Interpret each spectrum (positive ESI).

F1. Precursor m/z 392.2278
strong (>30%): 149.023 [C8H5O3+] 150.026
medium (5-30%): 71.086 [C5H11+] 113.060 [C6H9O2+] 167.033 [C8H7O4+] 178.187
Annotation: Tentative composition C18H34NO8+. The call may need more than this one scan. The spectrum may be mixed. Elutes at 13.1 min. Energy setting: 30.

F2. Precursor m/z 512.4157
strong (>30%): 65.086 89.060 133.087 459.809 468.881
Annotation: Tentative composition C26H58NO8+. Much of the strong signal is not assigned to this ion. Elutes at 13.1 min. Energy setting: 30.

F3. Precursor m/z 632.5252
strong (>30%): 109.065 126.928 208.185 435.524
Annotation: Tentative composition C39H70NO5+. A better scan would help confirm this. Much of the strong signal is not assigned to this ion. Elutes at 13.1 min. Energy setting: 30.

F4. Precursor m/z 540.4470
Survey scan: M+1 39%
strong (>30%): 89.060 133.086 444.440 [C27H58NO3+ (loss of CH4O5)] 490.090
Annotation: Tentative composition C28H62NO8+. Elutes at 13.2 min. Energy setting: 30.

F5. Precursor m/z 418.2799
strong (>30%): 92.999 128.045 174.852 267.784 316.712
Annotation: Tentative composition C21H40NO7+. This ion alone may not settle the call. Much of the strong signal is not assigned to this ion. The spectrum may be mixed. Elutes at 13.2 min. Energy setting: 30.

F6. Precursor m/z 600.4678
strong (>30%): 89.059 [C4H9O2+] 133.086 [C6H13O3+] 135.080 [C9H11O+] 202.045 309.810 475.965
Annotation: [M+NH4]+ of C30H62O10; a weak lead is Polidocanol, CCCCCCCCCCCCOCCOCCOCCOCCOCCOCCOCCOCCOCCO or something close to it. Elutes at 13.2 min. Energy setting: 30.
Ranked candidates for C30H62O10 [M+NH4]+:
  Polidocanol, CCCCCCCCCCCCOCCOCCOCCOCCOCCOCCOCCOCCOCCO, p=58%
  CCCCCCOCCOCCOCCOCCOCCOCCOCCOCCOCCOCCCCCC, p=4%
  CCCCCCCCOCCOCCOCCOCCOCCOCCOCCOCCOCCOCCCC, p=4%
  CCCCCCCOCCOCCOCCOCCOCCOCCOCCOCCOCCOCCCCC, p=4%
  not listed, p=30%

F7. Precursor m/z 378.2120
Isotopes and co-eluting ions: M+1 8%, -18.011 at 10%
strong (>30%): 67.006 [C3HNO+•] 99.043 [C5H7O2+] 195.106 240.218
Annotation: Ion formula C17H32NO8+; adduct and structure open. A better scan would help confirm this. Elutes at 13.2 min. Energy setting: 30.

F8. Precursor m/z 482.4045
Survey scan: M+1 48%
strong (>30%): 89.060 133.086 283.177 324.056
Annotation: C25H56NO7+; most likely C25H52O7 as [M+NH4]+. No structure assigned. Class: Organooxygen compounds. A better scan would help confirm this. Elutes at 13.2 min. Energy setting: 30.
Ranked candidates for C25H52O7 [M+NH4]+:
  CCCCCCCCCCCCCOCCOCCOCCOCCOCCOCCO, p=30%
  CCCCCCCCCCCC(C)OCCOCCOCCOCCOCCOCCO (in silico), p=4%
  CC(C)CCCCCCCCCCOCCOCCOCCOCCOCCOCCO, p=3%
  not listed, p=63%

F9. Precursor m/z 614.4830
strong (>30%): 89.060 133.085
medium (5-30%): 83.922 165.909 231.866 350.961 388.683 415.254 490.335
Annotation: Tentative composition C31H68NO10+. Elutes at 13.2 min. Energy setting: 30.

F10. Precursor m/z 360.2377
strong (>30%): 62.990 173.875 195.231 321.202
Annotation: Tentative composition C18H34NO6+. A better scan would help confirm this. Much of the strong signal is not assigned to this ion. Elutes at 13.2 min. Energy setting: 30.

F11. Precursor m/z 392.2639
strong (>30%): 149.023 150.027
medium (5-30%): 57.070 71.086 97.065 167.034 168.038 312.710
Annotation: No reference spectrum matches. No formula scored well. Small ions: 97.065 C6H9O+, 71.086 C5H11+, 57.070 C4H9+. The spectrum may be mixed. Elutes at 13.2 min. Energy setting: 30.

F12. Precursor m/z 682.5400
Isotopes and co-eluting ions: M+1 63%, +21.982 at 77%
strong (>30%): 81.070 [C6H9+] 95.086 [C7H11+] 109.101 [C8H13+] 159.117 [C12H15+] 189.788 201.164 [C15H21+] 363.289 [C23H39O3+]
Annotation: C43H72NO5+; most likely C43H68O5 as [M+NH4]+. No structure assigned. Class: Glycerolipids. Elutes at 13.2 min. Energy setting: 30.

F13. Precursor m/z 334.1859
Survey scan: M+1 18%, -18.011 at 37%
strong (>30%): 83.975 97.065 [C6H9O+] 101.060 [C5H9O2+] 113.060 [C6H9O2+] 147.082
Annotation: Tentative composition C15H28NO7+. A better scan would help confirm this. Elutes at 13.2 min. Energy setting: 30.

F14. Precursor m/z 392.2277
strong (>30%): 149.023 [C8H5O3+] 150.026
medium (5-30%): 57.070 [C4H9+] 66.041 71.085 [C5H11+] 74.932 87.888 88.112 97.065 [C6H9O+] 167.034 [C8H7O4+] 271.276 307.791
Annotation: Tentative composition C18H34NO8+. The call may need more than this one scan. The spectrum may be mixed. Elutes at 13.2 min. Energy setting: 30.

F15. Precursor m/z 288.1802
strong (>30%): 88.076 [C4H10NO+] 106.086 [C4H12NO2+ (loss of C10H14O3)]
medium (5-30%): 148.073 245.008
Annotation: Tentative composition C14H26NO5+. The spectrum may be mixed. Elutes at 13.2 min. Energy setting: 30.

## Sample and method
Organism or sample type: Caenorhabditis elegans
Mass spectrometer: Thermo Orbitrap ID-X Tribrid
Material: whole worms (day 1 adults)
Genotype: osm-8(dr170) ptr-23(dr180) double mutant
Method: positive mode lipidomics, C18
Time: day 1 adult
Medium: NGM plates with OP50, 51 mM NaCl
Sample: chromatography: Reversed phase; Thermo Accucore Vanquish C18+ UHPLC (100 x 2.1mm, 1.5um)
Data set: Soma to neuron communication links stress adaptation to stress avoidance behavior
